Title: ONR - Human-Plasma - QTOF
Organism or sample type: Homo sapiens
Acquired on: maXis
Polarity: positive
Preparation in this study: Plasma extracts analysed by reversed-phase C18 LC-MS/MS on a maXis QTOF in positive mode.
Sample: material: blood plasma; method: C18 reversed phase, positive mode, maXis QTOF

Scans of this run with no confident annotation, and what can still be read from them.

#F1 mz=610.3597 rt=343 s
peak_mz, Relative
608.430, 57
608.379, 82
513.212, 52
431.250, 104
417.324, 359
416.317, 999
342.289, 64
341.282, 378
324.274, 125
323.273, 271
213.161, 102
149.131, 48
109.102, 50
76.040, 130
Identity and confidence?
Ion formula C32H52NO10+; adduct and structure open. This scan alone may not settle the call.

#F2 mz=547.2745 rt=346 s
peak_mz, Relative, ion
402.225, 39, 
401.219, 103, 
357.273, 55, 
329.158, 58, C16H25O7+
311.148, 56, C16H23O6+
202.116, 138, 
201.111, 999, C10H17O4+
184.108, 76, 
183.101, 396, C10H15O3+
147.062, 124, 
130.059, 54, 
129.054, 634, C6H9O3+
111.042, 238, 
101.059, 166, C5H9O2+
Annotation?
C26H43O12+; most likely C26H42O12 as [M+H]+. No structure assigned. Class: Carboxylic acids and derivatives. Estimated probability 0.85.
Chance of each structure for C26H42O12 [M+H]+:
  O=C(O)CCCCC(=O)OCCCCOC(=O)CCCCC(=O)OCCCCOC(=O)CCCCC(=O)O (in silico) 0.16
  not listed 0.84

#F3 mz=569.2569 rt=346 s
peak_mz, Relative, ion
569.257, 999, precursor
423.197, 59, C20H32NaO8+
369.157, 25, 
358.281, 65, 
357.277, 238, 
339.267, 74, C24H35O+
211.150, 22, 
203.174, 21, 
193.126, 25, 
161.130, 28, 
159.027, 23, C4H8NaO5+
141.018, 119, C6H5O4+
135.118, 36, 
Identity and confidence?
Tentative composition C26H42NaO12+. Estimated probability 0.56.

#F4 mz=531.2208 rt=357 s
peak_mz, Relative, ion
531.220, 999, precursor
485.217, 138, 
373.199, 47, 
356.191, 218, 
355.188, 961, C20H28NaO4+
310.186, 70, 
309.183, 375, 
199.022, 39, C8H7O6+
Identity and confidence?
C26H36NaO10+; most likely C26H36O10 as [M+Na]+. No structure assigned. Estimated probability 0.90.

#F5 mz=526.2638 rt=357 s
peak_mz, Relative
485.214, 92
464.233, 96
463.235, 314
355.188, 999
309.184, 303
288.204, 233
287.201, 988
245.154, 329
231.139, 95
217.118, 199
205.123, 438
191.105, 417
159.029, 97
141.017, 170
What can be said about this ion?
C26H40NO10+; most likely C26H36O10 as [M+NH4]+. No structure assigned.

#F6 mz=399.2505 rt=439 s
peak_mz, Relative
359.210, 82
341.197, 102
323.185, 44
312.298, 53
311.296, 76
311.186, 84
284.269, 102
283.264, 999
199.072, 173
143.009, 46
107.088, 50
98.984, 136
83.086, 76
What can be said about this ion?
Tentative composition C18H40O7P+. Some main peaks are unassigned, so the spectrum may be mixed.

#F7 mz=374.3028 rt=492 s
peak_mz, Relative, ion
374.303, 999, precursor
283.259, 84, 
120.080, 124, C8H10N+
What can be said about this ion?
Tentative composition C24H40NO2+. Estimated probability 0.59.

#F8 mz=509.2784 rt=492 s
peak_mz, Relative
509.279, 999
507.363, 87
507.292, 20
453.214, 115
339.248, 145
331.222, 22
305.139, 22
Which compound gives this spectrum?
Tentative composition C29H43NaO4P+. This ion alone may not settle the call.

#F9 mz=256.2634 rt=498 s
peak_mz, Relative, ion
256.263, 999, precursor
186.185, 34, C11H24NO+ (C5H10 lost)
144.137, 30, C8H18NO+
130.122, 43, C7H16NO+
121.105, 42, 
116.108, 38, 
102.091, 72, C5H12NO+
88.076, 106, C4H10NO+
Annotation?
Likely Palmitamide, CCCCCCCCCCCCCCCC(N)=O or a close isomer (C16H33NO, [M+H]+). Class: Fatty Acyls. Estimated probability 0.73.
Chance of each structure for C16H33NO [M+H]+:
  Palmitamide, CCCCCCCCCCCCCCCC(N)=O 0.73
  not listed 0.27

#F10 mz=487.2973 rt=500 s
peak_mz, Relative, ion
485.111, 160, 
451.302, 85, 
431.236, 111, 
427.209, 62, 
377.174, 53, 
376.176, 255, 
375.171, 999, C21H28O4P+
371.257, 104, 
343.221, 74, 
320.112, 129, 
319.109, 829, C17H20O4P+
263.048, 442, 
153.126, 89, 
80.949, 66, 
Which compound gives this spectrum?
Tentatively CC(C)(C)c1cc2c(c(C(C)(C)C)c1)OP(=O)(O)Oc1c(cc(C(C)(C)C)cc1C(C)(C)C)C2 (C29H43O4P, [M+H]+). Class: Organic phosphoric acids and derivatives. Estimated probability 0.57.
Chance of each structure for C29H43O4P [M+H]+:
  CC(C)(C)c1cc2c(c(C(C)(C)C)c1)OP(=O)(O)Oc1c(cc(C(C)(C)C)cc1C(C)(C)C)C2 0.57
  not listed 0.43

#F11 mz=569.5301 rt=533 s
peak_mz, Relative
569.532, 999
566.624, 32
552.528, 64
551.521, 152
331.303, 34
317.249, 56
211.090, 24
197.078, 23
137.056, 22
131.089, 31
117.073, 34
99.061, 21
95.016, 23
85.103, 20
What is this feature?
No confident match or formula.

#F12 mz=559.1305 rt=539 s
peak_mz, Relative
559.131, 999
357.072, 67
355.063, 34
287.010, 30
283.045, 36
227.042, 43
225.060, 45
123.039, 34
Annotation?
Reads as siloxane background ion. This scan alone may not settle the call. Estimated probability 0.93.

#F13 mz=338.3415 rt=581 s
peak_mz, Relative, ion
338.340, 702, precursor
163.147, 456, C12H19+
149.132, 456, C11H17+
135.116, 999, C10H15+
121.101, 652, C9H13+
114.091, 488, C6H12NO+
111.117, 445, C8H15+
109.100, 445, C8H13+
107.085, 514, C8H11+
97.100, 638, C7H13+
95.085, 568, C7H11+
93.070, 400, C7H9+
83.086, 686, C6H11+
69.070, 405, C5H9+
Best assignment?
C22H44NO+; most likely C22H43NO as [M+H]+. No structure assigned. Class: Fatty Acyls. Estimated probability 0.96.

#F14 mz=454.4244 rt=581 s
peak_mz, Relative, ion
437.419, 123, 
436.412, 245, C28H54NO2+ (H2O lost)
408.418, 293, C27H54NO+ (CH2O2 lost)
271.315, 205, 
270.316, 999, C18H40N+
269.304, 92, 
268.299, 264, C18H38N+
242.845, 73, 
184.888, 200, 
184.133, 410, C10H18NO2+
166.122, 795, C10H16NO+
138.127, 560, C9H16N+
121.100, 95, 
80.948, 95, 
Annotation?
[M+H]+ of C28H55NO3; a weak lead is 10-(octadecylamino)-10-oxodecanoic acid, CCCCCCCCCCCCCCCCCCNC(=O)CCCCCCCCC(=O)O or something close to it. Class: Fatty Acyls. Estimated probability 0.68.
Chance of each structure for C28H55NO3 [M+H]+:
  10-(octadecylamino)-10-oxodecanoic acid, CCCCCCCCCCCCCCCCCCNC(=O)CCCCCCCCC(=O)O 0.68
  not listed 0.32

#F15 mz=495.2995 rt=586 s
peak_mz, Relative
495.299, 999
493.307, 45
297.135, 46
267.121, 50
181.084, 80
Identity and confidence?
Tentative composition C33H39N2O2+. This scan alone may not settle the call.

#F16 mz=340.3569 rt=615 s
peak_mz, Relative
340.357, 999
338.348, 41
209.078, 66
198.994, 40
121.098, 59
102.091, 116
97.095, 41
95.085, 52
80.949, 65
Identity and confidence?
Tentative composition C22H46NO+.

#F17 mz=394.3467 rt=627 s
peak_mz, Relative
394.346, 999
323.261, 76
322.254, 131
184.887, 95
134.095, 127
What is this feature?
Ion formula C28H44N+; adduct and structure open. This scan alone may not settle the call.

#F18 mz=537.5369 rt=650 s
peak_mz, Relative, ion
408.788, 77, 
381.799, 91, 
371.165, 120, 
363.789, 190, 
319.796, 88, 
318.793, 122, 
300.310, 75, 
299.305, 206, C18H39N2O+
283.279, 183, 
282.279, 999, C18H36NO+
281.297, 137, 
237.105, 86, 
195.097, 113, 
181.083, 85, 
Which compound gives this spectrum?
[M+H]+ of C34H68N2O2; a weak lead is N-[2-(hexadecanoylamino)ethyl]hexadecanamide, CCCCCCCCCCCCCCCC(=O)NCCNC(=O)CCCCCCCCCCCCCCC or something close to it. Class: Fatty Acyls. Estimated probability 0.62.
Chance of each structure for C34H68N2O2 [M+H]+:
  N-[2-(hexadecanoylamino)ethyl]hexadecanamide, CCCCCCCCCCCCCCCC(=O)NCCNC(=O)CCCCCCCCCCCCCCC 0.62
  not listed 0.38

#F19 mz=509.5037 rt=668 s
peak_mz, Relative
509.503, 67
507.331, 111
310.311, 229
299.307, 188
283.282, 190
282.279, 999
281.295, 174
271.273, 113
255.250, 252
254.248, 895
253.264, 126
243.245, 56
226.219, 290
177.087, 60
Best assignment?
Ion formula C32H65N2O2+; adduct and structure open. This scan alone may not settle the call.

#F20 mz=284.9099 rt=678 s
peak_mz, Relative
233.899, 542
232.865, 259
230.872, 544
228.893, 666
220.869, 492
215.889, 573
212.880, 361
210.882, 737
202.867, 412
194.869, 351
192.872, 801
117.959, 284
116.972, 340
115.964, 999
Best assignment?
Reads as inorganic or metal-containing ion. Estimated probability 0.80.

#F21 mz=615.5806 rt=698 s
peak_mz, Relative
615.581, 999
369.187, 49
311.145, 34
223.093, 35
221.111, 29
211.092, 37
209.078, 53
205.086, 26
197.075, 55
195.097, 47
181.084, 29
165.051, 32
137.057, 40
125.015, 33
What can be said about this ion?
Tentative composition C38H76N2NaO2+. This ion alone may not settle the call.

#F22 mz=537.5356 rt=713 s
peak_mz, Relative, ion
300.308, 48, 
299.305, 229, C18H39N2O+
283.282, 232, 
282.279, 999, C18H36NO+
281.295, 155, C18H37N2+
Best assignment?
[M+H]+ of C34H68N2O2; a weak lead is N-[2-(hexadecanoylamino)ethyl]hexadecanamide, CCCCCCCCCCCCCCCC(=O)NCCNC(=O)CCCCCCCCCCCCCCC or something close to it. Class: Fatty Acyls. Estimated probability 0.68.
Chance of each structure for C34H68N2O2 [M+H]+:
  N-[2-(hexadecanoylamino)ethyl]hexadecanamide, CCCCCCCCCCCCCCCC(=O)NCCNC(=O)CCCCCCCCCCCCCCC 0.68
  not listed 0.32

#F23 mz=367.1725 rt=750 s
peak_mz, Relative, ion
367.171, 999, precursor
365.190, 352, 
349.157, 225, 
293.144, 250, 
267.117, 239, 
237.109, 448, C11H18NaO4+
223.092, 321, C10H16NaO4+
221.116, 265, C13H17O3+
209.080, 360, C11H13O4+
195.097, 281, C9H16NaO3+
193.081, 566, 
179.107, 228, C11H15O2+
179.068, 346, C8H12NaO3+
123.042, 402, C5H8NaO2+
Best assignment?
C17H28NaO7+; most likely C17H28O7 as [M+Na]+. No structure assigned. This scan alone may not settle the call. Estimated probability 0.75.

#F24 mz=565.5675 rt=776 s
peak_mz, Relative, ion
565.565, 96, precursor
563.380, 87, 
562.406, 64, 
327.335, 232, C20H43N2O+
311.315, 226, 
310.311, 999, C20H40NO+
309.326, 199, C20H41N2+
300.308, 90, 
299.305, 355, C18H39N2O+
283.284, 303, 
282.280, 966, 
281.296, 184, 
197.078, 44, 
123.042, 61, 
Annotation?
Tentative composition C36H73N2O2+. The call may need more than this one scan. Estimated probability 0.68.
Chance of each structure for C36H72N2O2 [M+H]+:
  N-[2-(hexadecanoylamino)ethyl]octadecanamide, CCCCCCCCCCCCCCCCCC(=O)NCCNC(=O)CCCCCCCCCCCCCCC 0.10
  CCCCCCCCCCCCCCCC(=O)NCCN(CC)C(=O)CCCCCCCCCCCCCCC (in silico) 0.04
  not listed 0.86

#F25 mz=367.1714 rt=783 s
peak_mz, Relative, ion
365.191, 888, 
309.132, 751, 
237.106, 999, 
223.097, 589, C12H15O4+
221.113, 594, C11H18NaO3+
219.097, 376, C11H16NaO3+
209.081, 658, C11H13O4+
193.084, 401, C9H14NaO3+
183.062, 589, C7H12NaO4+
181.083, 448, C8H14NaO3+
179.069, 384, C10H11O3+
123.041, 999, C5H8NaO2+
121.062, 350, C6H10NaO+
80.948, 598, 
What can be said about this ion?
Tentative composition C17H28NaO7+. The call may need more than this one scan. Estimated probability 0.60.

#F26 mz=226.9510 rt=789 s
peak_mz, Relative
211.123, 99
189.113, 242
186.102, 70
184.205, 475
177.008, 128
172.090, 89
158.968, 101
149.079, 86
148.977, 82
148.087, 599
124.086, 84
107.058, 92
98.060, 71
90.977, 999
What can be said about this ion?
Reads as inorganic or metal-containing ion. This scan alone may not settle the call. Estimated probability 0.78.

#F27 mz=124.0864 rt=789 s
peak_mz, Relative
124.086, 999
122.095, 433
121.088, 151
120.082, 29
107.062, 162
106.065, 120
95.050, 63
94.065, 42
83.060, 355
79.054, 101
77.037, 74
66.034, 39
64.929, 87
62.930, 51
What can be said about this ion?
Ion formula C6H10N3+; adduct and structure open.

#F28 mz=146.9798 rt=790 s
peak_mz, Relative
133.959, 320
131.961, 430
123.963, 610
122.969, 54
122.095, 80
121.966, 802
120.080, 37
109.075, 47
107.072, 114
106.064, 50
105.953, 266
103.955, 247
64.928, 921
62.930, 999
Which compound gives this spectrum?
Reads as inorganic or metal-containing ion. Estimated probability 0.80.

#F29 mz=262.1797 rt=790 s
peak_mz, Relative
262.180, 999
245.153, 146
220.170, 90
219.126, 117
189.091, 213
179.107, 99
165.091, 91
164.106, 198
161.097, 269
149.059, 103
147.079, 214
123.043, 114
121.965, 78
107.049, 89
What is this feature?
Ion formula C16H24NO2+; adduct and structure open.
